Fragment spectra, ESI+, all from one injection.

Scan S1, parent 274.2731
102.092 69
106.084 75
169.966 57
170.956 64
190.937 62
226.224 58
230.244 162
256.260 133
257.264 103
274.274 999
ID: Tentative composition C16H36NO2+. Elutes at 7.1 min.

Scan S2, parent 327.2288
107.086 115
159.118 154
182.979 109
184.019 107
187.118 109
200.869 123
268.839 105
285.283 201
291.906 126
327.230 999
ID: Composition C20H32NaO2+; not identified further. This ion alone may not settle the call. Elutes at 9.9 min.

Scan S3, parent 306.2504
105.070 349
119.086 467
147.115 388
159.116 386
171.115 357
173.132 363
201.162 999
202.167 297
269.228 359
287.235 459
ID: By mass alone: 105.070 C8H9+. Elutes at 9.9 min.

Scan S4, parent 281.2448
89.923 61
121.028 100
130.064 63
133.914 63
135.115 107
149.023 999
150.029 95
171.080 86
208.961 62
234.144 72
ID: Tentative composition C18H33O2+. A better scan would help confirm this. Some main peaks are unassigned, so the spectrum may be mixed. Elutes at 10.0 min.

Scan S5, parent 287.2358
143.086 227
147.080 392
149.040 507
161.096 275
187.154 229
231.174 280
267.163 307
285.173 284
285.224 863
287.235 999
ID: Tentative composition C20H31O+. Some main peaks are unassigned, so the spectrum may be mixed. Elutes at 10.6 min.

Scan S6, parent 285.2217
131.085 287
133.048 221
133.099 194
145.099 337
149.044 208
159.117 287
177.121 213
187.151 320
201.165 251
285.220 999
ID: Tentative composition C20H29O+. Some main peaks are unassigned, so the spectrum may be mixed. Elutes at 10.7 min.

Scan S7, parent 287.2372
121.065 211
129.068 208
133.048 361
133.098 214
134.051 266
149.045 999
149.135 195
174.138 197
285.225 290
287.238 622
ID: Tentative composition C20H31O+. Some main peaks are unassigned, so the spectrum may be mixed. Elutes at 11.4 min.

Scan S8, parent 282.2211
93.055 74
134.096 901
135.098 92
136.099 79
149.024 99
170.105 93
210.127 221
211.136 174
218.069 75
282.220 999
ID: C20H28N+; most likely C20H27N as [M+H]+. No structure assigned. Estimated probability 0.83. Elutes at 11.8 min.
Structure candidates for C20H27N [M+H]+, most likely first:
DBDPA, CC(C)(C)c1ccc(Nc2ccc(C(C)(C)C)cc2)cc1 (0.32)
N-phenyl-4-(2,4,4-trimethylpentan-2-yl)aniline, CC(C)(C)CC(C)(C)c1ccc(Nc2ccccc2)cc1 (0.27)
none of these (0.41)
Annotated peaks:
m/z 134.096 C9H12N+
m/z 210.127 C15H16N+ (C5H12 lost)
m/z 282.220 C20H28N+ precursor

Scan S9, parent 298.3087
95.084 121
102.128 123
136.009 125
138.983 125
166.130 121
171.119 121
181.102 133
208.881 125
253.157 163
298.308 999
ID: Tentative composition C19H40NO+. Some main peaks are unassigned, so the spectrum may be mixed. Elutes at 12.0 min.

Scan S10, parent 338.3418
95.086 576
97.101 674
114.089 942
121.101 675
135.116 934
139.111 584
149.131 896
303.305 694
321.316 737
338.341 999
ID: Tentative composition C22H44NO+. Estimated probability 0.80. Elutes at 12.6 min.
Annotated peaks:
m/z 95.086 C7H11+
m/z 97.101 C7H13+
m/z 121.101 C9H13+
m/z 135.116 C10H15+
m/z 139.111 C9H15O+
m/z 149.131 C11H17+
m/z 303.305 C22H39+ (H2O + NH3 lost)
m/z 321.316 C22H41O+ (NH3 lost)
m/z 338.341 C22H44NO+ precursor

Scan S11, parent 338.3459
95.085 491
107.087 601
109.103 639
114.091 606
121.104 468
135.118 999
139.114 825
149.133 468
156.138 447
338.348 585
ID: By mass alone: 95.085 C7H11+. Elutes at 12.7 min.

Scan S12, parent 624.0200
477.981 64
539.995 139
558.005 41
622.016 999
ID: Reads as inorganic or metal-containing ion. Estimated probability 0.80. Elutes at 13.3 min.

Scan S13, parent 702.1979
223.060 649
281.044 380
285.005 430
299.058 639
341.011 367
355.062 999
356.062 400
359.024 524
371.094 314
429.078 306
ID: Reads as siloxane background ion. Estimated probability 0.95. Elutes at 13.8 min.

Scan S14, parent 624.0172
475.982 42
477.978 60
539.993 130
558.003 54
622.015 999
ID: Reads as inorganic or metal-containing ion. Estimated probability 0.80. Elutes at 13.9 min.

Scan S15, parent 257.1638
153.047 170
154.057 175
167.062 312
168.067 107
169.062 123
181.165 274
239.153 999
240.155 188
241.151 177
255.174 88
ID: Tentative composition C16H21N2O+. Some main peaks are unassigned, so the spectrum may be mixed. Elutes at 16.2 min.

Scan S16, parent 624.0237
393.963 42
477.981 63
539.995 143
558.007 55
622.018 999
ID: Reads as inorganic or metal-containing ion. A better scan would help confirm this. Estimated probability 0.78. Elutes at 16.2 min.

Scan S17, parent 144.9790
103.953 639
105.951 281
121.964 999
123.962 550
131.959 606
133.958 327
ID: Reads as inorganic or metal-containing ion. Estimated probability 0.80. Elutes at 16.2 min.

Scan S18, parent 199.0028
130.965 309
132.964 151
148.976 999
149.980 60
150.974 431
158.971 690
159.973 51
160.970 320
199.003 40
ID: Reads as inorganic or metal-containing ion. Estimated probability 0.80. Elutes at 16.2 min.

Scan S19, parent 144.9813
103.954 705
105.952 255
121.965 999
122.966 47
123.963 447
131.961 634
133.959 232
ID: Reads as inorganic or metal-containing ion. Estimated probability 0.80. Elutes at 16.2 min.

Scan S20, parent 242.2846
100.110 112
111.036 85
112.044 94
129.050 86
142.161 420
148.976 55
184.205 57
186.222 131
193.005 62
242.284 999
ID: Tentative composition C16H36N+. Elutes at 16.3 min.

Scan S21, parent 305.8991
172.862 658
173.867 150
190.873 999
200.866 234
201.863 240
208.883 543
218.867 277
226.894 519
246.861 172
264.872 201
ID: Reads as inorganic or metal-containing ion. Estimated probability 0.80. Elutes at 16.4 min.

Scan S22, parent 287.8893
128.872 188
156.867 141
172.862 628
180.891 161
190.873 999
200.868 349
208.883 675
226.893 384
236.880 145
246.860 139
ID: Reads as inorganic or metal-containing ion. Estimated probability 0.80. Elutes at 16.4 min.

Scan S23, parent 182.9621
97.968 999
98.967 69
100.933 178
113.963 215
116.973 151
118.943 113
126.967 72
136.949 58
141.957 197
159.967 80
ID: Reads as inorganic or metal-containing ion. Estimated probability 0.80. Elutes at 16.5 min.

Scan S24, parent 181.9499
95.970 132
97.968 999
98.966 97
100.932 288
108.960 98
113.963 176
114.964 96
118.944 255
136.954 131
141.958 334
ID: Reads as inorganic or metal-containing ion. Estimated probability 0.80. Elutes at 16.8 min.

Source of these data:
Mass spectrometer: maXis
Run type: blank
Method: aqueous extract, maXis
Study: Human dataset
Repository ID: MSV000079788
